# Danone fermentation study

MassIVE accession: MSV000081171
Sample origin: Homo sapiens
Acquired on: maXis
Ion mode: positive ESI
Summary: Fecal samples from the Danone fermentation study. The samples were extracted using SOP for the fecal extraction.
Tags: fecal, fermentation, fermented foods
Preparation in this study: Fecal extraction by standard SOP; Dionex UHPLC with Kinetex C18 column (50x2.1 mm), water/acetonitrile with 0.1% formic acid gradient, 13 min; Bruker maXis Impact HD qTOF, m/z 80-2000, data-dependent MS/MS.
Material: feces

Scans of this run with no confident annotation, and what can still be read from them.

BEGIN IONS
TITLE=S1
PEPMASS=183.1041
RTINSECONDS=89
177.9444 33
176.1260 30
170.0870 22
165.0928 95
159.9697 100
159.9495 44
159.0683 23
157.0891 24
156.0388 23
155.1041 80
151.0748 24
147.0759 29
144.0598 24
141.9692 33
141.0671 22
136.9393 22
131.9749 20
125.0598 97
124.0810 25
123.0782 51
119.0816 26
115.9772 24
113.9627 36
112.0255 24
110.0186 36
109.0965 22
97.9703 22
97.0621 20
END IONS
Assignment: Mass differences fit H2O to 165.0928.

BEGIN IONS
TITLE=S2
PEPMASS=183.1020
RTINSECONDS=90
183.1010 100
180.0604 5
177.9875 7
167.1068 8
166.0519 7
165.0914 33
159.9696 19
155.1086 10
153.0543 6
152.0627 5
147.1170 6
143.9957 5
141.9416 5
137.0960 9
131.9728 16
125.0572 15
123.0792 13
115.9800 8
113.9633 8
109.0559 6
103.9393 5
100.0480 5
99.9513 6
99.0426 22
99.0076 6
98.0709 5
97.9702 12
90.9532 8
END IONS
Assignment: Composition C10H15O3+; not identified further.

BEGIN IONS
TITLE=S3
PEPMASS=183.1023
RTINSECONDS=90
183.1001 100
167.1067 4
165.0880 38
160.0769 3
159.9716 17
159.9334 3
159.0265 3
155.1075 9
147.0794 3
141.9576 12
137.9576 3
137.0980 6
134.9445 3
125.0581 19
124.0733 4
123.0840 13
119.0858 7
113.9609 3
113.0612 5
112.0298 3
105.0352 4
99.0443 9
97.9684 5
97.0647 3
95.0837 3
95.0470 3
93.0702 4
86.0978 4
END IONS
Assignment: Mass differences fit CO to 155.1075, CH2O2 + H2O to 119.0858. Low-mass fragments fit 155.1075 C9H15O2+, 119.0858 C9H11+, 99.0443 C5H7O2+, 97.0647 C6H9O+, 93.0702 C7H9+.

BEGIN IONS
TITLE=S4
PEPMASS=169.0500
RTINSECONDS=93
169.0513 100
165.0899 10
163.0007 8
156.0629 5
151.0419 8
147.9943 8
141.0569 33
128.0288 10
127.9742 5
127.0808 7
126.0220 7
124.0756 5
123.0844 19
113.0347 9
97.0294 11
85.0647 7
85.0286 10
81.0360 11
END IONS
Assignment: Low-mass fragments fit 113.0347 C4H5N2O2+, 85.0286 C4H5O2+.

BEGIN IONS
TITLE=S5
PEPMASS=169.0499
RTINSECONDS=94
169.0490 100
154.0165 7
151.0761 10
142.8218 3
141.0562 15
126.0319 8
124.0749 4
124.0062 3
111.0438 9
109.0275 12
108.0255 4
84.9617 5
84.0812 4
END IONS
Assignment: Mass differences fit CO to 141.0562.

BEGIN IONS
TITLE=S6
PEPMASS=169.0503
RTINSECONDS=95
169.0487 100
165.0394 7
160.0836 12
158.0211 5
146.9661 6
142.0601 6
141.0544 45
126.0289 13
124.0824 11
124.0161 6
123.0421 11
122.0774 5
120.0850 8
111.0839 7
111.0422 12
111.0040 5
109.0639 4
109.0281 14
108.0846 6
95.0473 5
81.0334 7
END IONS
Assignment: Ion C8H9O4+, likely [M+H]+ of C8H8O4; structure open.

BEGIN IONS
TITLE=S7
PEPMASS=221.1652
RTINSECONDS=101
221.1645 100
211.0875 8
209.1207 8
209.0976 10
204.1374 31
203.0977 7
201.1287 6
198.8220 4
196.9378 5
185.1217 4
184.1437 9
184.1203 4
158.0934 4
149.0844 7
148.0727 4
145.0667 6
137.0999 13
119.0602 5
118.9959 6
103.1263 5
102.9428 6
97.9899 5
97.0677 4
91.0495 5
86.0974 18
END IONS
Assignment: Ion C13H21N2O+, likely [M+H]+ of C13H20N2O; structure open.

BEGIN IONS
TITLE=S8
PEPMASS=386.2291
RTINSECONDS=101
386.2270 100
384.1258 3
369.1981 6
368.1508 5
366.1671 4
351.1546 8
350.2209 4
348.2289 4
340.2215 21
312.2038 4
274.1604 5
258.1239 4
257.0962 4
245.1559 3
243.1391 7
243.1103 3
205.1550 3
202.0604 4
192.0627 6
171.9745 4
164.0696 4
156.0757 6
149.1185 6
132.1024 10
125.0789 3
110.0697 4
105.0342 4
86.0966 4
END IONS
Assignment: Low-mass fragments fit 132.1024 C6H14NO2+, 86.0966 C5H12N+.

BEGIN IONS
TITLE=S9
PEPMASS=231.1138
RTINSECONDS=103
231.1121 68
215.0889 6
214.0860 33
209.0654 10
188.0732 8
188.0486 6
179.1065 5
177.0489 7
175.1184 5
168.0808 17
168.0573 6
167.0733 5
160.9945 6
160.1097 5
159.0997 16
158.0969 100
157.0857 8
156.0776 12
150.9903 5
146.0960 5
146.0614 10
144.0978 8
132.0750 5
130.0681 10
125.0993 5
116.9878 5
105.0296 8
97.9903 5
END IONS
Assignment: Ion C13H15N2O2+, likely [M+H]+ of C13H14N2O2; structure open.
Possible structures for C13H14N2O2 [M+H]+ (probability): Tetrahydroharman-3-carboxylic acid, CC1NC(C(=O)O)Cc2c1[nH]c1ccccc21, p=0.34; not listed, p=0.66
Peaks: 146.0960 C10H12N+ loss of C3H3NO2; 158.0969 C11H12N+ loss of C2H3NO2; 168.0808 C12H10N+ loss of CH5NO2; 214.0860 C13H12NO2+ loss of NH3; 231.1121 C13H15N2O2+ (precursor)

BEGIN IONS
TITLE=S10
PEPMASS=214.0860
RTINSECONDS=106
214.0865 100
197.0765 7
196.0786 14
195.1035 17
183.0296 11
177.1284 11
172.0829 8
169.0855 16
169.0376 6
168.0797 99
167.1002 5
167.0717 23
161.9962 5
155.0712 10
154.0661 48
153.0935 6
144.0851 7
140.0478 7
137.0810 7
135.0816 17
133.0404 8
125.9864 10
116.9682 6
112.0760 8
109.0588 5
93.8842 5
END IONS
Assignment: Composition C13H12NO2+; not identified further. A better scan would help confirm this.

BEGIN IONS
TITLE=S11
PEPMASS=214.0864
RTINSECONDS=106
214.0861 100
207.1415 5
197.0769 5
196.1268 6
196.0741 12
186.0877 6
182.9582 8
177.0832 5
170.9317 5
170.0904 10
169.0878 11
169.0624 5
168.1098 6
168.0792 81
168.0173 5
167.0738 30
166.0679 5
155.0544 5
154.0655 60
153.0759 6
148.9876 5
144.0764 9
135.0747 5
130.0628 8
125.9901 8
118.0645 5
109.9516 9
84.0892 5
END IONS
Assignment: Composition C13H12NO2+; not identified further. A better scan would help confirm this.

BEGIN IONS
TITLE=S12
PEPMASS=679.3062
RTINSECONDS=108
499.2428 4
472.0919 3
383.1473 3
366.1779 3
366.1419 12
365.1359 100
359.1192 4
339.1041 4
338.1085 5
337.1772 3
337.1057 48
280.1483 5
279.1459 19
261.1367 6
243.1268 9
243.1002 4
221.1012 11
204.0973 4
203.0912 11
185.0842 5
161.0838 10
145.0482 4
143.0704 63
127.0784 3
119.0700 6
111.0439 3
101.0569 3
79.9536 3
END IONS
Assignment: Low-mass fragments fit 143.0704 C7H11O3+, 119.0700 C5H11O3+.

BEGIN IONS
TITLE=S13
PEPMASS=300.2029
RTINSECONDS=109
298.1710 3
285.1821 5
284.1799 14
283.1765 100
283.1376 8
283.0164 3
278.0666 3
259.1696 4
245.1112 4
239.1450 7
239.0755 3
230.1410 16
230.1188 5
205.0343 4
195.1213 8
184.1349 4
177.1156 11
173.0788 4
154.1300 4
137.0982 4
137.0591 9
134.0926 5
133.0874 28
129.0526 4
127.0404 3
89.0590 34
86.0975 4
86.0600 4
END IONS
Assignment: [M+NH4]+ of C12H26O7; best candidate, uncertain: Hexaethylene glycol, OCCOCCOCCOCCOCCOCCO. A better scan would help confirm this.
Possible structures for C12H26O7 [M+NH4]+ (probability): Hexaethylene glycol, OCCOCCOCCOCCOCCOCCO, p=0.54; not listed, p=0.46
Peaks: 89.0590 C4H9O2+; 137.0591 C8H9O2+ loss of C4H21NO5; 283.1765 C12H27O7+ loss of NH3

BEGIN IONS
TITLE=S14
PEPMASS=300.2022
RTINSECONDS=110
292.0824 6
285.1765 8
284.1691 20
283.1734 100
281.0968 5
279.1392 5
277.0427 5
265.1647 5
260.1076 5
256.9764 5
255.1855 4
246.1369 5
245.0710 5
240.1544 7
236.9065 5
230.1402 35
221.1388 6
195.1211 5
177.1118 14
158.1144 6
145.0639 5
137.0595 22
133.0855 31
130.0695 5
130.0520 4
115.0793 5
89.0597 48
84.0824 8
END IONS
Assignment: Best ion formula, uncertain: C12H30NO7+. A better scan would help confirm this.

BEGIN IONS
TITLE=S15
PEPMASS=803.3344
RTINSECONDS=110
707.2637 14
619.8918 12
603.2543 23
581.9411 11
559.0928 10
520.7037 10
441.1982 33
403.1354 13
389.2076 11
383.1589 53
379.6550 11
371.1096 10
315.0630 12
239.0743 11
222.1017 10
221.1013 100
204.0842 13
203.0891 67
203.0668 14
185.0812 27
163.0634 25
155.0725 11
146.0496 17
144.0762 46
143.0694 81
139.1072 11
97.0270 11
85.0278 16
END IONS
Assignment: Low-mass fragments fit 144.0762 C5H10N3O2+, 85.0278 C4H5O2+.
